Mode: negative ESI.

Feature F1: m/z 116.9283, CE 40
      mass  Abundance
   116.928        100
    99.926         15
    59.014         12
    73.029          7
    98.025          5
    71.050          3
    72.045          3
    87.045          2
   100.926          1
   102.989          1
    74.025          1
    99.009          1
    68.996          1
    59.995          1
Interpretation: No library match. No confident formula. Retention 434 s.

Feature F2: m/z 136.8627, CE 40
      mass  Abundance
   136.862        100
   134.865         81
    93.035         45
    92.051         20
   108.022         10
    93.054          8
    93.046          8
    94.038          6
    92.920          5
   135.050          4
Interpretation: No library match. No confident formula. The spectrum may be mixed. Retention 430 s.

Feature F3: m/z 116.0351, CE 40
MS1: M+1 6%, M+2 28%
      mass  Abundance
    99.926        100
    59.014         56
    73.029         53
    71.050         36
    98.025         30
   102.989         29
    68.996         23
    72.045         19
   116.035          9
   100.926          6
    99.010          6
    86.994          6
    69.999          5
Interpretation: C4H6NO3-; most likely C4H7NO3 as [M-H]-. No structure assigned. Retention 433 s.

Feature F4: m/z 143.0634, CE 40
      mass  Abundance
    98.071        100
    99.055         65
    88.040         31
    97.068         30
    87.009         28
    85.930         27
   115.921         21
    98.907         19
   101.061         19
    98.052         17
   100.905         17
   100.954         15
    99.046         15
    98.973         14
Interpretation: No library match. No confident formula. The spectrum may be mixed. Retention 432 s.

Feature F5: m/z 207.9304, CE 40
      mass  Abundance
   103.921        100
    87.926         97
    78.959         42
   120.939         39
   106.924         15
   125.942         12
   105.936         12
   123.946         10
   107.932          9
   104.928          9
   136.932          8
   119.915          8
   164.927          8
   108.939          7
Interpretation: Reads as inorganic or metal-containing ion. (p = 0.80). Retention 436 s.

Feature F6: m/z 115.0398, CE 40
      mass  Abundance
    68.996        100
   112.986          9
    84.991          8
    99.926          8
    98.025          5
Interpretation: Tentative composition C5H7O3-. Some main peaks are unassigned, so the spectrum may be mixed. The spectrum may be mixed. Retention 430 s.

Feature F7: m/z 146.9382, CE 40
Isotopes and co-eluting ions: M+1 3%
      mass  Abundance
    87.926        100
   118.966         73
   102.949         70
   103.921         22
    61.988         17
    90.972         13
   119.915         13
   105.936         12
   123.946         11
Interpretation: Reads as inorganic or metal-containing ion. (p = 0.80). Retention 436 s.

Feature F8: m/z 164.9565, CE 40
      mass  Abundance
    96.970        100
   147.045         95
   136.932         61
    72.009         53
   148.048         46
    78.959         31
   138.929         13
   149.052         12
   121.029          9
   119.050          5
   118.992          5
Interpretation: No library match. No confident formula. The spectrum may be mixed. Retention 433 s.

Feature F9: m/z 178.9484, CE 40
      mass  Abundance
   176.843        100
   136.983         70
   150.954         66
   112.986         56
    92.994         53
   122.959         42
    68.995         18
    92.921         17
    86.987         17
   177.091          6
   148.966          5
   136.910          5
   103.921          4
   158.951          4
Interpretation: Reads as inorganic or metal-containing ion. (p = 0.80) The spectrum may be mixed. Retention 434 s.

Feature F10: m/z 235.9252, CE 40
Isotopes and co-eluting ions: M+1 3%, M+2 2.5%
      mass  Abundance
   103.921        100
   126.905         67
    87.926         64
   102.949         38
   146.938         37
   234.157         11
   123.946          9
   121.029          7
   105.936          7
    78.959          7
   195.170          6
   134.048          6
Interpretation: Reads as inorganic or metal-containing ion. (p = 0.80). Retention 435 s.

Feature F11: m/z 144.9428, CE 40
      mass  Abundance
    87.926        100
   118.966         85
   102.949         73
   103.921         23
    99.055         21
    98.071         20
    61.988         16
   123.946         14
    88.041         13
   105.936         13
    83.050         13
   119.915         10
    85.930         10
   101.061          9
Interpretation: Reads as inorganic or metal-containing ion. (p = 0.80) The spectrum may be mixed. Retention 434 s.

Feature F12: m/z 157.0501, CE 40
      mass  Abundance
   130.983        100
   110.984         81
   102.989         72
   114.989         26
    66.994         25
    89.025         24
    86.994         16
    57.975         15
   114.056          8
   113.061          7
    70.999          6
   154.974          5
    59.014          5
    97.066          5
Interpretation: Tentative composition C7H9O4-. Some main peaks are unassigned, so the spectrum may be mixed. The spectrum may be mixed. Retention 433 s.

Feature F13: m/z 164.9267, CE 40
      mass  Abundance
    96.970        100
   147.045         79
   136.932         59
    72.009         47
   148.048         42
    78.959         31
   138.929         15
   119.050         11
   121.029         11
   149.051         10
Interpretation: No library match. No confident formula. Losses from the precursor: CO to 136.932. The spectrum may be mixed. Retention 431 s.

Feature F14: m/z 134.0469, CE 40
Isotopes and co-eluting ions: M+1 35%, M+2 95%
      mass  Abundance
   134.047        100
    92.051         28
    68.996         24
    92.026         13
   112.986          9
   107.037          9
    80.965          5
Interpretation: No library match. No confident formula. Losses from the precursor: HCN to 107.037. Retention 429 s.

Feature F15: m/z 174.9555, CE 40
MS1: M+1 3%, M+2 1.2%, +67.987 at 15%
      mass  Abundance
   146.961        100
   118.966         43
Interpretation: Probably not a sample metabolite as such: calcium adduct ion, CaC3H3O6-. (p = 0.89). Retention 430 s.

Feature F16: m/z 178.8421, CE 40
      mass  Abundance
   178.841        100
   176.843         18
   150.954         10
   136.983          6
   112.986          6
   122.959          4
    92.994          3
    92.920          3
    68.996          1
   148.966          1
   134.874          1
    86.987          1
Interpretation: Reads as inorganic or metal-containing ion. (p = 0.80). Retention 434 s.

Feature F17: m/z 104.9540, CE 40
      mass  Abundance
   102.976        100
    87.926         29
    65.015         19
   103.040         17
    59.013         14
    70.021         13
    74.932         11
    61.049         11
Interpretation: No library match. No confident formula. Retention 431 s.

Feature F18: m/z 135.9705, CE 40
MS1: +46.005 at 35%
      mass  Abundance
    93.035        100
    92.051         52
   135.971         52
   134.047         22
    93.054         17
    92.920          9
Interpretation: Tentative composition C2H2NO4S-. A better scan would help confirm this. Retention 429 s.

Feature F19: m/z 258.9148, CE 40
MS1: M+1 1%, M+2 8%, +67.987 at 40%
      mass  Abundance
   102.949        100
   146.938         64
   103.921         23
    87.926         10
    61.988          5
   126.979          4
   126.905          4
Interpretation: Reads as inorganic or metal-containing ion. (p = 0.80). Retention 436 s.

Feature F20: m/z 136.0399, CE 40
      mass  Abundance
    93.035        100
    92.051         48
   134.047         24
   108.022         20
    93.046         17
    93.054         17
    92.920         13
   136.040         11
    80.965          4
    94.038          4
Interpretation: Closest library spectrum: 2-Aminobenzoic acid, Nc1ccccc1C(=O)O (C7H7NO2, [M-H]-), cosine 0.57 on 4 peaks; too weak to name it. No confident formula. Losses from the precursor: HNCO to 93.035, CO2 to 92.051. The spectrum may be mixed. Retention 432 s.

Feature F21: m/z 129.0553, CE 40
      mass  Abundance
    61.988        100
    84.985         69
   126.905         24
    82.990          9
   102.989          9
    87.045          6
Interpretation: The ion is C6H9O3-. Some main peaks are unassigned, so the spectrum may be mixed. The spectrum may be mixed. Retention 430 s.

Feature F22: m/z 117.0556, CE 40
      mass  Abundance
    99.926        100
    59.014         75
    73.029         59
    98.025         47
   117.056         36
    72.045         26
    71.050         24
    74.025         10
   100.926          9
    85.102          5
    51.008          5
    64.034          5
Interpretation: The ion is C5H9O3-. The spectrum may be mixed. Retention 436 s.

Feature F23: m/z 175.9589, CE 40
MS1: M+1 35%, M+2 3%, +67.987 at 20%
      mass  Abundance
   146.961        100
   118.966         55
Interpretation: Reads as inorganic or metal-containing ion. (p = 0.80). Retention 435 s.

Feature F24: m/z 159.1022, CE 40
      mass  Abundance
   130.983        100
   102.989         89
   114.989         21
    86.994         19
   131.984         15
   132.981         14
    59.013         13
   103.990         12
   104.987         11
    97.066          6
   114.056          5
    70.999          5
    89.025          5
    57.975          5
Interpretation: Tentative composition C8H15O3-. Some main peaks are unassigned, so the spectrum may be mixed. The spectrum may be mixed. Retention 433 s.

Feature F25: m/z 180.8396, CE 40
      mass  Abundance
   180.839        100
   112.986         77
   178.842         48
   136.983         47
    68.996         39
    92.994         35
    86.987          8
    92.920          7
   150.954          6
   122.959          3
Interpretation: Reads as inorganic or metal-containing ion. (p = 0.80) The spectrum may be mixed. Retention 436 s.

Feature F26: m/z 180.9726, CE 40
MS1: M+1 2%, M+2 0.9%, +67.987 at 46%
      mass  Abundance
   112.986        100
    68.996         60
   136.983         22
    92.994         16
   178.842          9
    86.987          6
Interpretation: Tentatively Trifluoroacetic acid, O=C(O)C(F)(F)F (C2HF3O2, [M-H+HCOONa]-). This ion alone may not settle the call. (p = 0.67). Retention 432 s.
Fragment ions: 136.983: C2HF3NaO2- loss of CO2; 112.986: C2F3O2- loss of CHNaO2; 86.987: CHFNaO2- loss of C2F2O2; 68.996: CF3-

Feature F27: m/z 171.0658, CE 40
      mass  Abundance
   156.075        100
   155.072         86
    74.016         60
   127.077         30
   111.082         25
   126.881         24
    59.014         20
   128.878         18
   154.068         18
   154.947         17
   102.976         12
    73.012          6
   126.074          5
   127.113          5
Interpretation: Tentative composition C8H11O4-. The spectrum may be mixed. Retention 437 s.

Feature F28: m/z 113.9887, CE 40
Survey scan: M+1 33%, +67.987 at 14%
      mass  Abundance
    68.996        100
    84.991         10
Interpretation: [M-H]- of C2HF3O2, probably Trifluoroacetic acid, O=C(O)C(F)(F)F. What was isolated is the M+1 isotope of that ion. (p = 0.75). Retention 435 s.

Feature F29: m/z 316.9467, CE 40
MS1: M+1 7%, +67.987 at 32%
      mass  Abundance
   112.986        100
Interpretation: Reads as inorganic or metal-containing ion. A better scan would help confirm this. (p = 0.78). Retention 436 s.

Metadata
Species: Caenorhabditis elegans
Fraction: 4-4.5 min
Method: negative mode
Treatment: heat shock
Sample metadata: fractionation: fraction 4-4.5 min
Project: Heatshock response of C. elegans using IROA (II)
